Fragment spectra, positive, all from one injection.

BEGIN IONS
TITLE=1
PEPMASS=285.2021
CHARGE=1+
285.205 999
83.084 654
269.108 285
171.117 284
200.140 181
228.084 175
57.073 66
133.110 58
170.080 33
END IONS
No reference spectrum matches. Formula: undetermined. By mass alone: 83.084 C6H11+. It comes off at 102 s.

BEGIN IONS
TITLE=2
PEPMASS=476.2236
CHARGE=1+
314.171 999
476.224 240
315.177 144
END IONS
Best ion formula, uncertain: C23H35NNaO8+. It comes off at 105 s.
Peak formulas, by exact mass: 314.171 = C17H25NNaO3+ | 476.224 = C23H35NNaO8+ precursor

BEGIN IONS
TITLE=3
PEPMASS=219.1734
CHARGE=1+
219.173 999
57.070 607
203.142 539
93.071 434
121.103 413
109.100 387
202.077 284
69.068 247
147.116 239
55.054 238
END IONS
Composition C15H23O+; not identified further. It comes off at 108 s.

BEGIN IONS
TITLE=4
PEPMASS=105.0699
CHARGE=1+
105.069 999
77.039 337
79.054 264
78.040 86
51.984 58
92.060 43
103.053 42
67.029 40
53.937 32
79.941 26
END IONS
Composition C8H9+; not identified further. This scan alone may not settle the call. It comes off at 112 s.
Peak formulas, by exact mass: 77.039 = C6H5+ (C2H4 lost) | 79.054 = C6H7+ (C2H2 lost) | 105.069 = C8H9+ precursor

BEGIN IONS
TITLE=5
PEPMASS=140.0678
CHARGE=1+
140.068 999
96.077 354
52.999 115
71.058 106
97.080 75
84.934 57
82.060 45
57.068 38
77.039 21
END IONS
Best ion formula, uncertain: C5H11NNaO2+. This scan alone may not settle the call. It comes off at 114 s.
Peak formulas, by exact mass: 52.999 = CH2NaO+ (C4H9NO lost) | 96.077 = C4H11NNa+ (CO2 lost) | 140.068 = C5H11NNaO2+ precursor

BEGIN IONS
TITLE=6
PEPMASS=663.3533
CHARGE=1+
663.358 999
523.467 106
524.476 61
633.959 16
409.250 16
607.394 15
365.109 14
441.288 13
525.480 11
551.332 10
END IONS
Best ion formula, uncertain: C31H52N4NaO10+. Another ion of the same compound would help confirm this. It comes off at 119 s.

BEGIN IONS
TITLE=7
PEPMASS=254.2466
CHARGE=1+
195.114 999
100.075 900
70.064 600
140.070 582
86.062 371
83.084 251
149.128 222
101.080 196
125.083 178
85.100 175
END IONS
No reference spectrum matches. Formula: undetermined. By mass alone: 85.100 C6H13+, 83.084 C6H11+, 70.064 C4H8N+. Commonly read as 70.064 (proline immonium), though other structures fit. It comes off at 121 s.

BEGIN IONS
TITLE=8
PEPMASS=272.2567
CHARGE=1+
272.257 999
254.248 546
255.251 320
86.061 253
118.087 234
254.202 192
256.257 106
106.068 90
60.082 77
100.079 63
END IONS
Ion C16H34NO2+, likely [M+H]+ of C16H33NO2; structure open. This scan alone may not settle the call. It comes off at 121 s.
Ranked candidates for C16H33NO2 [M+H]+: 0.25 delmopinol, CCCC(CCC)CCCC1COCCN1CCO | 0.08 3-dehydrohexadecasphinganine, CCCCCCCCCCCCCC(=O)C(N)CO | 0.67 something else
Peak formulas, by exact mass: 60.082 = C3H10N+ | 86.061 = C4H8NO+ | 118.087 = C5H12NO2+ | 254.248 = C16H32NO+ (H2O lost) | 272.257 = C16H34NO2+ precursor

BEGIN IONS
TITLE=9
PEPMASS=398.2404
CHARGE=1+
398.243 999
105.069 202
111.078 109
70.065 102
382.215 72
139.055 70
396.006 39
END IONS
[M+Na]+ of C21H33N3O3; best candidate, uncertain: CC(C)(C)C(=O)Nc1cc(NC(=O)C(C)(C)C)cc(NC(=O)C(C)(C)C)c1. Another ion of the same compound would help confirm this. It comes off at 126 s.
Peak formulas, by exact mass: 70.065 = C4H8N+ | 105.069 = C8H9+ | 111.078 = C5H12NaO+ | 139.055 = C11H7+ | 398.243 = C21H33N3NaO3+ precursor

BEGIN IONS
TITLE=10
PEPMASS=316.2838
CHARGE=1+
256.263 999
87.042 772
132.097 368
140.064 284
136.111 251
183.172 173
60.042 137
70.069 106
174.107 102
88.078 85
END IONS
Best ion formula, uncertain: C18H38NO3+. It comes off at 128 s.

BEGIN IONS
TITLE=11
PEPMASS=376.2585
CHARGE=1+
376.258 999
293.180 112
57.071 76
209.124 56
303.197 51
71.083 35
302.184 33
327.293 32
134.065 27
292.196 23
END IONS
Best ion formula, uncertain: C21H34N3O3+. It comes off at 128 s.

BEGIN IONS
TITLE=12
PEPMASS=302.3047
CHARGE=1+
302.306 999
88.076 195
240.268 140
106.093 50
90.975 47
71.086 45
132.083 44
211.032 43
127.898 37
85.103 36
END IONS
Composition C18H40NO2+; not identified further. It comes off at 135 s.
Ranked candidates: 0.30 stearic acid, CCCCCCCCCCCCCCCCCC(=O)O as [M+NH4]+ | 0.03 2,2'-(Tetradecylimino)diethanol, CCCCCCCCCCCCCCN(CCO)CCO as [M+H]+ | 0.67 something else
Peak formulas, by exact mass: 71.086 = C5H11+ | 88.076 = C4H10NO+ | 240.268 = C16H34N+ (C2H6O2 lost) | 302.306 = C18H40NO2+ precursor

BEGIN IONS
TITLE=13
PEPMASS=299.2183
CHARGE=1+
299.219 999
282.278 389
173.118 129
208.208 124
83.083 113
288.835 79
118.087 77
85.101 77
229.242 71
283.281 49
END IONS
Best ion formula, uncertain: C17H31O4+. This spectrum alone may not be enough to confirm it. It comes off at 136 s.

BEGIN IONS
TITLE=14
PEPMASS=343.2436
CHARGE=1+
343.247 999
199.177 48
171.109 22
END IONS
Best ion formula, uncertain: C17H36NaO5+. Another ion of the same compound would help confirm this. It comes off at 136 s.

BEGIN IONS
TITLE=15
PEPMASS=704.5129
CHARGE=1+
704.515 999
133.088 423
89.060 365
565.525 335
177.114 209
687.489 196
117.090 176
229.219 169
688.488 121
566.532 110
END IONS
Best ion formula, uncertain: C34H74NO13+. It comes off at 138 s.
Peak formulas, by exact mass: 89.060 = C4H9O2+ | 117.090 = C6H13O2+ | 687.489 = C34H71O13+ (NH3 lost) | 688.488 = C33H70NO13+ (CH4 lost) | 704.515 = C34H74NO13+ precursor

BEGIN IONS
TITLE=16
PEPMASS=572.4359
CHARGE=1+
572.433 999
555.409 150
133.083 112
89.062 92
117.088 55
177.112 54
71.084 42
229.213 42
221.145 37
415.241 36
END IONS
Composition C28H62NO10+; not identified further. This scan alone may not settle the call. It comes off at 139 s.

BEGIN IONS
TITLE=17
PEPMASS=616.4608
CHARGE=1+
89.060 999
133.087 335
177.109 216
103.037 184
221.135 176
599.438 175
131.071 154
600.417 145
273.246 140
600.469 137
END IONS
Tentatively CCCCCCCCCCOCCOCCOCCOCCOCCOCCOCCOCCOCCOCCO or a related isomer (C30H62O11, [M+NH4]+). It comes off at 140 s.
Ranked candidates for C30H62O11 [M+NH4]+: 0.34 CCCCCCCCCCOCCOCCOCCOCCOCCOCCOCCOCCOCCOCCO | 0.66 something else
Peak formulas, by exact mass: 89.060 = C4H9O2+ | 103.037 = C4H7O3+ | 131.071 = C6H11O3+ | 133.087 = C6H13O3+ | 599.438 = C30H63O11+ (NH3 lost)

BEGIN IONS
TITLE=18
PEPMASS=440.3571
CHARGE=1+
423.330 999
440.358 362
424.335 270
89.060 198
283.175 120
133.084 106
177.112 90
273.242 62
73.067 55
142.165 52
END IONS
Tentatively CCCCCCCCCCOCCOCCOCCOCCOCCOCCO or a related isomer (C22H46O7, [M+NH4]+). Likely class: Organooxygen compounds. It comes off at 141 s.
Ranked candidates for C22H46O7 [M+NH4]+: 0.59 CCCCCCCCCCOCCOCCOCCOCCOCCOCCO | 0.05 CC(C)CCCCCCCOCCOCCOCCOCCOCCOCCO | 0.03 CCCCCC(CCC)COCCOCCOCCOCCOCCOCCO | 0.33 something else
Peak formulas, by exact mass: 89.060 = C4H9O2+ | 133.084 = C6H13O3+ | 177.112 = C8H17O4+ | 283.175 = C12H27O7+ | 423.330 = C22H47O7+ (NH3 lost) | 440.358 = C22H50NO7+ precursor

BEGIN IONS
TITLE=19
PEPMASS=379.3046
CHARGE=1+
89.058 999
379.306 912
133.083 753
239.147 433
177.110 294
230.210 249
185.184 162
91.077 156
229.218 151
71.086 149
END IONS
Composition C20H43O6+; not identified further. This scan alone may not settle the call. It comes off at 142 s.

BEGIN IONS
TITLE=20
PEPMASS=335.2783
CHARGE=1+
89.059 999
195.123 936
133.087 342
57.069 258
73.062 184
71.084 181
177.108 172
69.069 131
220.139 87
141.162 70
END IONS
Tentatively 2-[2-[2-(2-decoxyethoxy)ethoxy]ethoxy]ethanol, CCCCCCCCCCOCCOCCOCCOCCO or a related isomer (C18H38O5, [M+H]+). It comes off at 144 s.
Ranked candidates for C18H38O5 [M+H]+: 0.52 2-[2-[2-(2-decoxyethoxy)ethoxy]ethoxy]ethanol, CCCCCCCCCCOCCOCCOCCOCCO | 0.06 2-[2-[2-[2-(3-methylnonoxy)ethoxy]ethoxy]ethoxy]ethanol, CCCCCCC(C)CCOCCOCCOCCOCCO | 0.03 2-[2-[2-[2-(2-methylnonoxy)ethoxy]ethoxy]ethoxy]ethanol, CCCCCCCC(C)COCCOCCOCCOCCO | 0.39 something else
Peak formulas, by exact mass: 57.069 = C4H9+ | 69.069 = C5H9+ | 71.084 = C5H11+ | 141.162 = C10H21+ | 195.123 = C8H19O5+

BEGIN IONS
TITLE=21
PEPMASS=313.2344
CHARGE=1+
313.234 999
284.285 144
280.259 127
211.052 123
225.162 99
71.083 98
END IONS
Composition C16H34NaO4+; not identified further. Another ion of the same compound would help confirm this. It comes off at 145 s.

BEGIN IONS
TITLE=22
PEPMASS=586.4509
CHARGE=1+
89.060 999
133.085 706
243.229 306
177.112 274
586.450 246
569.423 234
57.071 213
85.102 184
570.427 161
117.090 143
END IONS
Tentatively CCCCCCCCCCCOCCOCCOCCOCCOCCOCCOCCOCCOCCO or a related isomer (C29H60O10, [M+NH4]+). It comes off at 146 s.
Ranked candidates for C29H60O10 [M+NH4]+: 0.67 CCCCCCCCCCCOCCOCCOCCOCCOCCOCCOCCOCCOCCO | 0.33 something else
Peak formulas, by exact mass: 57.071 = C4H9+ | 85.102 = C6H13+ | 89.060 = C4H9O2+ | 117.090 = C6H13O2+ | 133.085 = C6H13O3+ | 177.112 = C8H17O4+ | 243.229 = C15H31O2+ | 569.423 = C29H61O10+ (NH3 lost) | 586.450 = C29H64NO10+ precursor

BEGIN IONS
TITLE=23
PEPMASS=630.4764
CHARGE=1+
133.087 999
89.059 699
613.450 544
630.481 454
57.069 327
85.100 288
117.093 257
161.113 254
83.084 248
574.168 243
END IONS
Ion C31H68NO11+, likely [M+NH4]+ of C31H64O11; structure open. It comes off at 146 s.
Ranked candidates for C31H64O11 [M+NH4]+: 0.47 CCCCCCCCCCCOCCOCCOCCOCCOCCOCCOCCOCCOCCOCCO | 0.04 CCCCCC(CCCCC)OCCOCCOCCOCCOCCOCCOCCOCCOCCOCCO | 0.04 CCCCCCOCCOCCOCCOCCOCCOCCOCCOCCOCCOCCOCCCCC | 0.03 CCCCCCCCCCCCCOC(O)COCCOCCOCCOCCOCCOCCOCCOCCO | 0.42 something else
Peak formulas, by exact mass: 57.069 = C4H9+ | 83.084 = C6H11+ | 85.100 = C6H13+ | 89.059 = C4H9O2+ | 133.087 = C6H13O3+ | 613.450 = C31H65O11+ (NH3 lost) | 630.481 = C31H68NO11+ precursor

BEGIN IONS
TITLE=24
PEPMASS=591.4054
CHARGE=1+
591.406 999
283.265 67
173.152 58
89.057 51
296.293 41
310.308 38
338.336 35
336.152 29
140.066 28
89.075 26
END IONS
Composition C29H60NaO10+; not identified further. Another ion of the same compound would help confirm this. It comes off at 146 s.

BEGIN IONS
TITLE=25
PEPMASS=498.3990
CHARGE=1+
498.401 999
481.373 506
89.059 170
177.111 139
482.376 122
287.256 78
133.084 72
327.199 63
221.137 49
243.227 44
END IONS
Tentatively CCCCCCCCCCCOCCOCCOCCOCCOCCOCCOCCO or a related isomer (C25H52O8, [M+NH4]+). It comes off at 147 s.
Ranked candidates for C25H52O8 [M+NH4]+: 0.51 CCCCCCCCCCCOCCOCCOCCOCCOCCOCCOCCO | 0.49 something else
Peak formulas, by exact mass: 89.059 = C4H9O2+ | 177.111 = C8H17O4+ | 221.137 = C10H21O5+ | 327.199 = C14H31O8+ | 481.373 = C25H53O8+ (NH3 lost) | 498.401 = C25H56NO8+ precursor

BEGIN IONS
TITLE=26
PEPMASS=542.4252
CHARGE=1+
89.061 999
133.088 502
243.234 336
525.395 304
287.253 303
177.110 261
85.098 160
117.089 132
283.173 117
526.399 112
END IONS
Composition C27H60NO9+; not identified further. This scan alone may not settle the call. It comes off at 148 s.
Peak formulas, by exact mass: 89.061 = C4H9O2+ | 283.173 = C12H27O7+ | 525.395 = C27H57O9+ (NH3 lost)

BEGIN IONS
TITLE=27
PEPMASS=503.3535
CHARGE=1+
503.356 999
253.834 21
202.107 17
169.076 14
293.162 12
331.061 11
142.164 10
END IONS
Composition C25H52NaO8+; not identified further. Another ion of the same compound would help confirm this. It comes off at 148 s.

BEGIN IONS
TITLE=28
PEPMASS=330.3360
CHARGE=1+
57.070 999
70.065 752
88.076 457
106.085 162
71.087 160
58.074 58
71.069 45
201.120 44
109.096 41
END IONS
Tentatively 2-[hexadecyl(2-hydroxyethyl)amino]ethanol, CCCCCCCCCCCCCCCCN(CCO)CCO or a related isomer (C20H43NO2, [M+H]+). It comes off at 149 s.
Ranked candidates: 0.54 2-[hexadecyl(2-hydroxyethyl)amino]ethanol, CCCCCCCCCCCCCCCCN(CCO)CCO as [M+H]+ | 0.04 eicosanoate, CCCCCCCCCCCCCCCCCCCC(=O)O as [M+NH4]+ | 0.42 something else
Peak formulas, by exact mass: 57.070 = C4H9+ | 70.065 = C4H8N+ | 71.087 = C5H11+ | 88.076 = C4H10NO+ | 106.085 = C4H12NO2+

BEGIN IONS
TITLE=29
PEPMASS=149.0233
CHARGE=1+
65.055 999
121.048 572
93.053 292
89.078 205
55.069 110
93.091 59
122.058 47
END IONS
Best ion formula, uncertain: C8H5O3+. This scan alone may not settle the call. Much of the strong signal is not assigned to this ion. It comes off at 152 s.

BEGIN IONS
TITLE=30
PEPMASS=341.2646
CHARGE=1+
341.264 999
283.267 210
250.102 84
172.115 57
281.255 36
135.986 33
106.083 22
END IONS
Composition C18H38NaO4+; not identified further. Another ion of the same compound would help confirm this. It comes off at 159 s.

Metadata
Organism or sample type: Antarctic bacteria
MS platform: Agilent QTOF
Study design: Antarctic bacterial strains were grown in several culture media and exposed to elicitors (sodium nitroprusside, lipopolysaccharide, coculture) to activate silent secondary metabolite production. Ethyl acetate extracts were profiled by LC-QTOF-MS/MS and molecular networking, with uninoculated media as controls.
Medium: CGA
Treatment: sodium nitroprusside (SNP)
Data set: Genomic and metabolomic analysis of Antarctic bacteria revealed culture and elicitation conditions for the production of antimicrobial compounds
